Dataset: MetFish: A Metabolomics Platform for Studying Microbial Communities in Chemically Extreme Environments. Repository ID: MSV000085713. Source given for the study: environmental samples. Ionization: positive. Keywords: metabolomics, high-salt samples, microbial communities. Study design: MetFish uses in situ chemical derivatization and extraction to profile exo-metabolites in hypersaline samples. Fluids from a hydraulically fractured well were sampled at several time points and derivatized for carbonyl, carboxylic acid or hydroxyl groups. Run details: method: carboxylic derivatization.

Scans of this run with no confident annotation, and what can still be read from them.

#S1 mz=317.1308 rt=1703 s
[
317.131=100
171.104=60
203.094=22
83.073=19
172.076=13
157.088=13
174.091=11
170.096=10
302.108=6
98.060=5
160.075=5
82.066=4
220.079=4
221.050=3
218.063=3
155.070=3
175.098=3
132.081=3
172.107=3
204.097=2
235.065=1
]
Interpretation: Ion C17H21N2O2S+, likely [M+H]+ of C17H20N2O2S; structure open. (p = 0.80).
Peak assignments: 82.066 = C5H8N+; 98.060 = C5H8NO+; 132.081 = C9H10N+; 157.088 = C11H11N+•; 160.075 = C10H10NO+; 170.096 = C12H12N+; 171.104 = C12H13N+•; 172.076 = C11H10NO+; 174.091 = C11H12NO+; 203.094 = C12H13NO2+•; 218.063 = C12H12NOS+ loss of C5H9NO; 220.079 = C12H14NOS+ loss of C5H7NO; 302.108 = C16H18N2O2S+•; 317.131 = precursor

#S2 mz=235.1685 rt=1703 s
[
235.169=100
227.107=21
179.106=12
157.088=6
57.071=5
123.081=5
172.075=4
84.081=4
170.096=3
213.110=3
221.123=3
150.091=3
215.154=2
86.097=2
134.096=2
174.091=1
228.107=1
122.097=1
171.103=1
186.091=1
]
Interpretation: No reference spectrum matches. Formula: undetermined. Mass differences fit C4H8 to 179.106. Small ions: 123.081 C8H11O+, 86.097 C5H12N+, 84.081 C5H10N+, 57.071 C4H9+. Commonly read as 84.081 (lysine or pipecolate immonium), though other structures fit.

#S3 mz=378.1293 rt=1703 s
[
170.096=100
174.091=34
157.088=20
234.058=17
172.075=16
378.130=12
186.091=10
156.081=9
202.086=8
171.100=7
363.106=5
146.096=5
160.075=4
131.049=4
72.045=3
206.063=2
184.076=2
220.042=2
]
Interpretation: Reads as calcium adduct ion (CaC14H25N3O5Na+). (p = 0.57)

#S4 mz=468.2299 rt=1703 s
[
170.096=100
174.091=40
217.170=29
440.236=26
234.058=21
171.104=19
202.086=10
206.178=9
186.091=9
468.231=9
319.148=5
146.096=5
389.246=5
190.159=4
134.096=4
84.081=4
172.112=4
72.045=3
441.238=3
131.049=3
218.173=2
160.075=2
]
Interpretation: Ion C26H34N3O3S+, likely [M+H]+ of C26H33N3O3S; structure open. (p = 0.81).
Peak assignments: 134.096 = C9H12N+; 146.096 = C10H12N+; 170.096 = C12H12N+; 171.104 = C12H13N+•; 174.091 = C11H12NO+; 186.091 = C12H12NO+; 190.159 = C13H20N+; 202.086 = C12H12NO2+; 217.170 = C14H21N2+; 234.058 = C12H12NO2S+; 440.236 = C25H34N3O2S+ loss of CO; 468.231 = precursor

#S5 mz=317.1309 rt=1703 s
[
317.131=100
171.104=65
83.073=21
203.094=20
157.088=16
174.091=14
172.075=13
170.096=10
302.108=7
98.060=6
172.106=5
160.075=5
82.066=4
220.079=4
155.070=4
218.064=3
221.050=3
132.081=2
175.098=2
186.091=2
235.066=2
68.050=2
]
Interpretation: Ion C17H21N2O2S+, likely [M+H]+ of C17H20N2O2S; structure open. (p = 0.80).
Peak assignments: 82.066 = C5H8N+; 98.060 = C5H8NO+; 157.088 = C11H11N+•; 160.075 = C10H10NO+; 170.096 = C12H12N+; 171.104 = C12H13N+•; 172.075 = C11H10NO+; 174.091 = C11H12NO+; 203.094 = C12H13NO2+•; 218.064 = C12H12NOS+ loss of C5H9NO; 220.079 = C12H14NOS+ loss of C5H7NO; 302.108 = C16H18N2O2S+•; 317.131 = precursor

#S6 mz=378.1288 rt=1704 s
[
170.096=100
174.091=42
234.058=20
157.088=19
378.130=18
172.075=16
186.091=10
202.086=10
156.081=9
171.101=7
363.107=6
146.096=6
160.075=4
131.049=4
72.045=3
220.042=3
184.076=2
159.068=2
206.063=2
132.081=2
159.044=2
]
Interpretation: Reads as calcium adduct ion (CaC14H25N3O5Na+). (p = 0.57)

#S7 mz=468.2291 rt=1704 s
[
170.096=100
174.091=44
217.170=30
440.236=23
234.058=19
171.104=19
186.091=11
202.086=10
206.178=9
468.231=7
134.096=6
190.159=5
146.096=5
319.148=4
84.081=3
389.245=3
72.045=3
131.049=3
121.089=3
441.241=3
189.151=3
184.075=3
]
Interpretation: Ion C26H34N3O3S+, likely [M+H]+ of C26H33N3O3S; structure open. (p = 0.81).
Peak assignments: 134.096 = C9H12N+; 146.096 = C10H12N+; 170.096 = C12H12N+; 171.104 = C12H13N+•; 174.091 = C11H12NO+; 186.091 = C12H12NO+; 190.159 = C13H20N+; 202.086 = C12H12NO2+; 217.170 = C14H21N2+; 234.058 = C12H12NO2S+; 440.236 = C25H34N3O2S+ loss of CO; 468.231 = precursor

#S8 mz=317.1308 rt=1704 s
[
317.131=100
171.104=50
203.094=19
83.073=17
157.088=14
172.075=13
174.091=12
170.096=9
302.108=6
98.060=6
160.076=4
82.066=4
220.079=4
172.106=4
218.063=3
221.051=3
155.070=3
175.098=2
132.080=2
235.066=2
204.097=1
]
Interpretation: Ion C17H21N2O2S+, likely [M+H]+ of C17H20N2O2S; structure open. (p = 0.80).
Peak assignments: 82.066 = C5H8N+; 98.060 = C5H8NO+; 157.088 = C11H11N+•; 160.076 = C10H10NO+; 170.096 = C12H12N+; 171.104 = C12H13N+•; 172.075 = C11H10NO+; 174.091 = C11H12NO+; 203.094 = C12H13NO2+•; 218.063 = C12H12NOS+ loss of C5H9NO; 220.079 = C12H14NOS+ loss of C5H7NO; 302.108 = C16H18N2O2S+•; 317.131 = precursor

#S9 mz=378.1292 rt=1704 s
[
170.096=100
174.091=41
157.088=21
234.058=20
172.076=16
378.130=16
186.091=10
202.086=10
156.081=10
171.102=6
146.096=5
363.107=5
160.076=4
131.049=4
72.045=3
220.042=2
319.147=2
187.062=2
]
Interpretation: Reads as calcium adduct ion (CaC14H25N3O5Na+). (p = 0.57)

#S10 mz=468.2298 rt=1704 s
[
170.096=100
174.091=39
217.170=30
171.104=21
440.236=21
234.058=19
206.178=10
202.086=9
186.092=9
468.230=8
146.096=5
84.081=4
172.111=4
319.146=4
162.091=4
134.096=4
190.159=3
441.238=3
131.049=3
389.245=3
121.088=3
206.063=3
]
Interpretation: Ion C26H34N3O3S+, likely [M+H]+ of C26H33N3O3S; structure open. (p = 0.81).
Peak assignments: 84.081 = C5H10N+; 170.096 = C12H12N+; 171.104 = C12H13N+•; 174.091 = C11H12NO+; 186.092 = C12H12NO+; 202.086 = C12H12NO2+; 217.170 = C14H21N2+; 234.058 = C12H12NO2S+; 319.146 = C20H19N2O2+; 440.236 = C25H34N3O2S+ loss of CO; 468.230 = precursor

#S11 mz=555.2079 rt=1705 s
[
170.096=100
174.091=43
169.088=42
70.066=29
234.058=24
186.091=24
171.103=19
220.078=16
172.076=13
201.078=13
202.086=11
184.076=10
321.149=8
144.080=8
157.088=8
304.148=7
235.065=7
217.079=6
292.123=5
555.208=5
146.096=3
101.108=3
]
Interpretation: [M+H]+ of C28H34N4O4S2; a weak lead is CN(C)c1cccc2c(S(=O)(=O)NCCCCNS(=O)(=O)c3cccc4c(N(C)C)cccc34)cccc12 or something close to it. (p = 0.52).
Peak assignments: 70.066 = C4H8N+; 144.080 = C10H10N+; 169.088 = C12H11N+•; 170.096 = C12H12N+; 172.076 = C11H10NO+; 174.091 = C11H12NO+; 186.091 = C12H12NO+; 201.078 = C10H9N4O+; 202.086 = C12H12NO2+; 220.078 = C10H12N4S+•; 234.058 = C12H12NO2S+; 235.065 = C10H11N4OS+; 304.148 = C16H22N3OS+; 321.149 = C21H21O3+; 555.208 = precursor
Chance of each structure for C28H34N4O4S2 [M+H]+: CN(C)c1cccc2c(S(=O)(=O)NCCCCNS(=O)(=O)c3cccc4c(N(C)C)cccc34)cccc12 37%; CN(C)c1cccc2c(S(=O)(=O)N(CCCCN)S(=O)(=O)c3cccc4c(N(C)C)cccc34)cccc12 6%; not listed 57%

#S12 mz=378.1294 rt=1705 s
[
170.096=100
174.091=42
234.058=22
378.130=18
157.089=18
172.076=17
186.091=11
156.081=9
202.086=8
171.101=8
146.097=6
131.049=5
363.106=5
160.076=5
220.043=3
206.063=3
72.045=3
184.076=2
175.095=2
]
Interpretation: Reads as calcium adduct ion (CaC14H25N3O5Na+). (p = 0.57)

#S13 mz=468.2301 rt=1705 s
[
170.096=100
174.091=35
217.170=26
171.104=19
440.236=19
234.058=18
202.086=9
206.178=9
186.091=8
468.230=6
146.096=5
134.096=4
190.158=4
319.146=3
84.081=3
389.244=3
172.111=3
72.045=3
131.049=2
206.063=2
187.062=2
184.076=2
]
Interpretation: Ion C26H34N3O3S+, likely [M+H]+ of C26H33N3O3S; structure open. (p = 0.81).
Peak assignments: 134.096 = C9H12N+; 146.096 = C10H12N+; 170.096 = C12H12N+; 171.104 = C12H13N+•; 174.091 = C11H12NO+; 186.091 = C12H12NO+; 202.086 = C12H12NO2+; 217.170 = C14H21N2+; 234.058 = C12H12NO2S+; 440.236 = C25H34N3O2S+ loss of CO; 468.230 = precursor

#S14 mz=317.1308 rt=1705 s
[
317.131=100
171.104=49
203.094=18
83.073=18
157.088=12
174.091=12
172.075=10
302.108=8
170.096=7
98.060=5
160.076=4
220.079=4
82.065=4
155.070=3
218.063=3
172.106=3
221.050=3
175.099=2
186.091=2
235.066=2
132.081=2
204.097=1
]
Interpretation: Ion C17H21N2O2S+, likely [M+H]+ of C17H20N2O2S; structure open. (p = 0.80).
Peak assignments: 82.065 = C5H8N+; 98.060 = C5H8NO+; 157.088 = C11H11N+•; 160.076 = C10H10NO+; 170.096 = C12H12N+; 171.104 = C12H13N+•; 172.075 = C11H10NO+; 174.091 = C11H12NO+; 186.091 = C12H12NO+; 203.094 = C12H13NO2+•; 218.063 = C12H12NOS+ loss of C5H9NO; 220.079 = C12H14NOS+ loss of C5H7NO; 302.108 = C16H18N2O2S+•; 317.131 = precursor

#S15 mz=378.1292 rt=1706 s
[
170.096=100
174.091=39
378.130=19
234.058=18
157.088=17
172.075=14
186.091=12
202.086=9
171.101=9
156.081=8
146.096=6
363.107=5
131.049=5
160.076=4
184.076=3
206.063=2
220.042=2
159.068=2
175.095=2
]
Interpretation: Reads as calcium adduct ion (CaC14H25N3O5Na+). (p = 0.57)
